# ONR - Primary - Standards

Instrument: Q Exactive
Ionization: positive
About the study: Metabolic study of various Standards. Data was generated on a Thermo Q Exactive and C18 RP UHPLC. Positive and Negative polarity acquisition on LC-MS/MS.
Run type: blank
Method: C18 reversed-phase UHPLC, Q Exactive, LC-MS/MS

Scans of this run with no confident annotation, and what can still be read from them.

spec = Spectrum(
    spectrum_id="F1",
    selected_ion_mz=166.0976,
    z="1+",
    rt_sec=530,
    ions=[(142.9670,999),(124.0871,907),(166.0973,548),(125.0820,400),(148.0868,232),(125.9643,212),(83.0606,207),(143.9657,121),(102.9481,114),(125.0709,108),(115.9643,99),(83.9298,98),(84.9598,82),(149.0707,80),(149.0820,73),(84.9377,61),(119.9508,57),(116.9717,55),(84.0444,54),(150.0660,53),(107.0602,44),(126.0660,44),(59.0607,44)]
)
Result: C8H12N3O+; most likely C8H11N3O as [M+H]+. No structure assigned.

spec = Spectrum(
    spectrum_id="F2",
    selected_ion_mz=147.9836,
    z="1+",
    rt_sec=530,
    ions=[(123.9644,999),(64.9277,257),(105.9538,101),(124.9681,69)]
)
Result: Likely inorganic or metal-containing ion.

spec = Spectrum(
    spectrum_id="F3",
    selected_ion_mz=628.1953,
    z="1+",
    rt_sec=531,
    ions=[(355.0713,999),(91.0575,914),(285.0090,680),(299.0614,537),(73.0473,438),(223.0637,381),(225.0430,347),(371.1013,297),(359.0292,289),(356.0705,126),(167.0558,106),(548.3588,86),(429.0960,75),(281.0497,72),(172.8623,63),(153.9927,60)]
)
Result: Likely siloxane background ion.

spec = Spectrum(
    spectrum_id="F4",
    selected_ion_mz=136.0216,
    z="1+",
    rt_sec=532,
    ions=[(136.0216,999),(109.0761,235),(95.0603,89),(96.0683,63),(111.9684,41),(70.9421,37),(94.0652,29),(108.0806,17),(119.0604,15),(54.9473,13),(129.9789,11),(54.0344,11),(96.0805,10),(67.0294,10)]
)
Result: Tentative composition C7H6NS+.

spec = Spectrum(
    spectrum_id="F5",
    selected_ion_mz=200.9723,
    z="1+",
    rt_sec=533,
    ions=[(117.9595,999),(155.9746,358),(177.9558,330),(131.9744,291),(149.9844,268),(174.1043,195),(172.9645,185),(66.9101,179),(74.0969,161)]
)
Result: Likely inorganic or metal-containing ion.

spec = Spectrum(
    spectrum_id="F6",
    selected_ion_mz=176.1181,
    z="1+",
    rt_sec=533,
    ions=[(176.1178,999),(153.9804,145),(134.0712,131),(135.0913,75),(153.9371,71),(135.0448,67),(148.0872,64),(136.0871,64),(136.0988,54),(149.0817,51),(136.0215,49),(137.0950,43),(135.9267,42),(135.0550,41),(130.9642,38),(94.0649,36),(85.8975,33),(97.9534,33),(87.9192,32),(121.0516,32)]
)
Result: The ion is C10H14N3+. A better scan would help confirm this.

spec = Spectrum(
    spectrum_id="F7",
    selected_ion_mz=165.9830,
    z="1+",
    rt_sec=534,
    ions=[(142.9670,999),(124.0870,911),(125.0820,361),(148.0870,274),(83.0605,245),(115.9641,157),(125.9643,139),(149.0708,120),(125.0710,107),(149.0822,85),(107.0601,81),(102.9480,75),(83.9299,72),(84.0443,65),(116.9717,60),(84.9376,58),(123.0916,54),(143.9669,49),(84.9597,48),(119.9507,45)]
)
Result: No formula scored well. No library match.

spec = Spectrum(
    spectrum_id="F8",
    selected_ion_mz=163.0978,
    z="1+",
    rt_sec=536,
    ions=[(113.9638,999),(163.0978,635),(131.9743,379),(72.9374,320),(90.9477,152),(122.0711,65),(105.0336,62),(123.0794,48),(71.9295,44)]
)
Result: Tentative composition C8H11N4+. This spectrum alone may not be enough to confirm it. Some main peaks are unassigned, so the spectrum may be mixed.

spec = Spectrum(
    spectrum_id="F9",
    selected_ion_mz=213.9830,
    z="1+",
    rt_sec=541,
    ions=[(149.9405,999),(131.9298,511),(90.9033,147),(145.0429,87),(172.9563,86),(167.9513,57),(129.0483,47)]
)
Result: Likely inorganic or metal-containing ion.

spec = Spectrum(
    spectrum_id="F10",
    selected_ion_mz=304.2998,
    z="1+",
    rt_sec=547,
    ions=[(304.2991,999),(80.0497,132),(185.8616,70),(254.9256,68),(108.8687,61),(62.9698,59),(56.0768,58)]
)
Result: [M]+ of C21H38N; a weak lead is Cetylpyridinium, CCCCCCCCCCCCCCCC[n+]1ccccc1 or something close to it.

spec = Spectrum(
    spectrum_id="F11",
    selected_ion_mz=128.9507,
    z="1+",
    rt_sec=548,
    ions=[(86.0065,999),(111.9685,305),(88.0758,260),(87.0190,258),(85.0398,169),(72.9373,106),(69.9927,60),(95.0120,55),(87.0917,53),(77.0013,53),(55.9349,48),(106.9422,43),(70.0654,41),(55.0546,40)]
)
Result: No formula scored well. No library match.

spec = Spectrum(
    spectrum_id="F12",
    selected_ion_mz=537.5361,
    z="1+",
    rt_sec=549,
    ions=[(282.2785,999,"C18H36NO+"),(281.2947,248,"C18H37N2+"),(299.3060,235,"C18H39N2O+"),(283.2814,137),(282.3078,54)]
)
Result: [M+H]+ of C34H68N2O2; a weak lead is N-[2-(hexadecanoylamino)ethyl]hexadecanamide, CCCCCCCCCCCCCCCC(=O)NCCNC(=O)CCCCCCCCCCCCCCC or something close to it. Likely class: Fatty Acyls.
Ranked candidates for C34H68N2O2 [M+H]+: N-[2-(hexadecanoylamino)ethyl]hexadecanamide, CCCCCCCCCCCCCCCC(=O)NCCNC(=O)CCCCCCCCCCCCCCC 0.68; something else 0.32

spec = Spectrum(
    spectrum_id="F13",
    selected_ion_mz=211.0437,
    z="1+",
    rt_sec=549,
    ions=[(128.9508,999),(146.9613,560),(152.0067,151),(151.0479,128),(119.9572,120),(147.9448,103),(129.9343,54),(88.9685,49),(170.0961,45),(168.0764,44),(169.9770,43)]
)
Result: Likely inorganic or metal-containing ion.

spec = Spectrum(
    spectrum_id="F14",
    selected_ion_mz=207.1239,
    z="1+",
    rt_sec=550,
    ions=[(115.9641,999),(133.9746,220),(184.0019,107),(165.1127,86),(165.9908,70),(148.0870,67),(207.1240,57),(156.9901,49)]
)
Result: Tentative composition C10H15N4O+. Another ion of the same compound would help confirm this. Some main peaks are unassigned, so the spectrum may be mixed.

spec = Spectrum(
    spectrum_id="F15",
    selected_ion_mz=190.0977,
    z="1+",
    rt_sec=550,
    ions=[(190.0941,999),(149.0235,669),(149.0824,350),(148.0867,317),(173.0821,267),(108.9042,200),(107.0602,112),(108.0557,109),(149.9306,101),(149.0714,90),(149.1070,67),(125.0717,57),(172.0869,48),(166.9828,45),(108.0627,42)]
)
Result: Neutral losses: C2H2O to 148.0867. No formula scored well. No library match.

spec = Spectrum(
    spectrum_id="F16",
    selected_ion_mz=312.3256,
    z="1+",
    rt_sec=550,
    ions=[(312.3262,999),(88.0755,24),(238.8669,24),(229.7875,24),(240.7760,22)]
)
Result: Tentative composition C20H42NO+.

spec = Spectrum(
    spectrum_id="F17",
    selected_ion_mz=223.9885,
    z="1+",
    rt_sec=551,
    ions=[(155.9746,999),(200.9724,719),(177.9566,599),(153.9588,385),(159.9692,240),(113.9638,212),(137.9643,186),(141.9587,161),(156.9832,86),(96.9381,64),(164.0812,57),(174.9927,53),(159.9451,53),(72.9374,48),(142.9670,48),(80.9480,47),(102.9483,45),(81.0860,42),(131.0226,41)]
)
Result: Likely inorganic or metal-containing ion.

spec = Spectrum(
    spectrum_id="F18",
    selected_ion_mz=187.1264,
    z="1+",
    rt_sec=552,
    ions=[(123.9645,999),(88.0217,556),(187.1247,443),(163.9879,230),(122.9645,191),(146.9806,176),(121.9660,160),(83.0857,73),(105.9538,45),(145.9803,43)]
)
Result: Tentative composition C9H19N2S+. A better scan would help confirm this. Some main peaks are unassigned, so the spectrum may be mixed.

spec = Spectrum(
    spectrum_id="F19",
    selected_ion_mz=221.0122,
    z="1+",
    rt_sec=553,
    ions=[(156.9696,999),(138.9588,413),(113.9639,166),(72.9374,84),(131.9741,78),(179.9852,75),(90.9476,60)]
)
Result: Likely inorganic or metal-containing ion.
